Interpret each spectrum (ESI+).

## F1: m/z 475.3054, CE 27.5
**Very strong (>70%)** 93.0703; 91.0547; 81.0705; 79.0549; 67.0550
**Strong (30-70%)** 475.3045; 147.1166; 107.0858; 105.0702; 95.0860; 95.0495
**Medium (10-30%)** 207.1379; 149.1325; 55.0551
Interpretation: Ion formula probably C28H43O6+.
Peaks: 55.0551: C4H7+; 67.0550: C5H7+; 79.0549: C6H7+; 81.0705: C6H9+; 91.0547: C7H7+; 93.0703: C7H9+; 95.0495: C6H7O+; 95.0860: C7H11+; 105.0702: C8H9+; 107.0858: C8H11+; 147.1166: C11H15+; 149.1325: C11H17+; 207.1379: C13H19O2+; 475.3045: precursor

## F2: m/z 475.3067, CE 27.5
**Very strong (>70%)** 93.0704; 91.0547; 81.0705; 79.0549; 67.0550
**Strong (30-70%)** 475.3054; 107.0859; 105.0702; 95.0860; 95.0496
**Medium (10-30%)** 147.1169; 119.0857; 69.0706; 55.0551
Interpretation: Ion formula probably C28H43O6+.
Peaks: 55.0551: C4H7+; 67.0550: C5H7+; 69.0706: C5H9+; 79.0549: C6H7+; 81.0705: C6H9+; 91.0547: C7H7+; 93.0704: C7H9+; 95.0496: C6H7O+; 95.0860: C7H11+; 105.0702: C8H9+; 107.0859: C8H11+; 119.0857: C9H11+; 147.1169: C11H15+; 475.3054: precursor

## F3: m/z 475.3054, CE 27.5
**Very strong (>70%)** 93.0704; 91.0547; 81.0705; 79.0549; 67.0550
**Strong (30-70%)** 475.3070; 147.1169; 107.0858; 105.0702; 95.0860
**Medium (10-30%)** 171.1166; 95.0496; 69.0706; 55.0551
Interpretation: Ion formula probably C28H43O6+.
Peaks: 55.0551: C4H7+; 67.0550: C5H7+; 69.0706: C5H9+; 79.0549: C6H7+; 81.0705: C6H9+; 91.0547: C7H7+; 93.0704: C7H9+; 95.0496: C6H7O+; 95.0860: C7H11+; 105.0702: C8H9+; 107.0858: C8H11+; 147.1169: C11H15+; 171.1166: C13H15+; 475.3070: precursor

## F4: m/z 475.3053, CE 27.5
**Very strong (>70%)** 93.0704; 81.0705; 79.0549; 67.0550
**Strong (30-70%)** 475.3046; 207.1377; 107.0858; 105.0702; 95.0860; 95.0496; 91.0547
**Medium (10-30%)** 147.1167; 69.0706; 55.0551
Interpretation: Ion formula probably C28H43O6+.
Peaks: 55.0551: C4H7+; 67.0550: C5H7+; 69.0706: C5H9+; 79.0549: C6H7+; 81.0705: C6H9+; 91.0547: C7H7+; 93.0704: C7H9+; 95.0496: C6H7O+; 95.0860: C7H11+; 105.0702: C8H9+; 107.0858: C8H11+; 147.1167: C11H15+; 207.1377: C13H19O2+; 475.3046: precursor

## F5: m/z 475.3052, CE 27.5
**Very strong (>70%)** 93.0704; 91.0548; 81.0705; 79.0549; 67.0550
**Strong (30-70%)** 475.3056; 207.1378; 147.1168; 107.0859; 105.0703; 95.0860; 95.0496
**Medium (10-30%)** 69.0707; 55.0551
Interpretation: Ion formula probably C28H43O6+.
Peaks: 55.0551: C4H7+; 67.0550: C5H7+; 69.0707: C5H9+; 79.0549: C6H7+; 81.0705: C6H9+; 91.0548: C7H7+; 93.0704: C7H9+; 95.0496: C6H7O+; 95.0860: C7H11+; 105.0703: C8H9+; 107.0859: C8H11+; 147.1168: C11H15+; 207.1378: C13H19O2+; 475.3056: precursor

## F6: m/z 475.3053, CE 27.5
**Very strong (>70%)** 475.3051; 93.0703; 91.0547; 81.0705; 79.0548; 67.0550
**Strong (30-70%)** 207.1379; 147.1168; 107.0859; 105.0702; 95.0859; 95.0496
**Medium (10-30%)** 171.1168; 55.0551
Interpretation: Ion formula probably C28H43O6+.
Peaks: 55.0551: C4H7+; 67.0550: C5H7+; 79.0548: C6H7+; 81.0705: C6H9+; 91.0547: C7H7+; 93.0703: C7H9+; 95.0496: C6H7O+; 95.0859: C7H11+; 105.0702: C8H9+; 107.0859: C8H11+; 147.1168: C11H15+; 171.1168: C13H15+; 207.1379: C13H19O2+; 475.3051: precursor

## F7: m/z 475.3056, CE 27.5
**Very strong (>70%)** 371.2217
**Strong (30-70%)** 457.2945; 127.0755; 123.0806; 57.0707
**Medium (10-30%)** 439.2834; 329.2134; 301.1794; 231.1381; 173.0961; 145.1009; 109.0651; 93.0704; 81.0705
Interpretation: [M+H-2H2O]+ of C28H46O8; probably CC(CC(O)C(C)(O)C1CCC2(O)C3=CC(=O)C4CC(O)C(O)CC4(C)C3CCC12C)C(C)(O)CO or a near isomer.
Chance of each structure: CC(CC(O)C(C)(O)C1CCC2(O)C3=CC(=O)C4CC(O)C(O)CC4(C)C3CCC12C)C(C)(O)CO as [M+H-2H2O]+, p=32%; 24(28)-Dehydromakisterone, C=C(CC(O)C(C)(O)C1CCC2(O)C3=CC(=O)C4CC(O)C(O)CC4(C)C3CCC12C)C(C)(C)O as [M+H-H2O]+, p=3%; none of these, p=65%
Peaks: 57.0707: C4H9+; 81.0705: C6H9+; 93.0704: C7H9+; 109.0651: C7H9O+; 123.0806: C8H11O+; 127.0755: C7H11O2+; 145.1009: C11H13+; 173.0961: C12H13O+; 231.1381: C15H19O2+; 301.1794: C19H25O3+; 371.2217: C23H31O4+; 439.2834: C28H39O4+ loss of 2 H2O; 457.2945: C28H41O5+ loss of H2O

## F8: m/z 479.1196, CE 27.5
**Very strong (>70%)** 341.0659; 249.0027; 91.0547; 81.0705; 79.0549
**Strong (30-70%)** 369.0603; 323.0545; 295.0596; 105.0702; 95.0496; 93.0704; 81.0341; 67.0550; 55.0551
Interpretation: Fragments with one fitting formula: 105.0702 C8H9+, 95.0496 C6H7O+, 93.0704 C7H9+, 91.0547 C7H7+, 81.0705 C6H9+, 81.0341 C5H5O+, 79.0549 C6H7+. Commonly read as 91.0547 (benzyl or tropylium), though other structures fit. Tentative formulas, best first: C22H23O12+ (76% of fragment height). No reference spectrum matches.

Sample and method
Source given for the study: Stachyurus yunnanensis
MS platform: Q Exactive
Study: Reference metabolome of Stachyurus yunnanensis, several tissues, redundant spectra removed
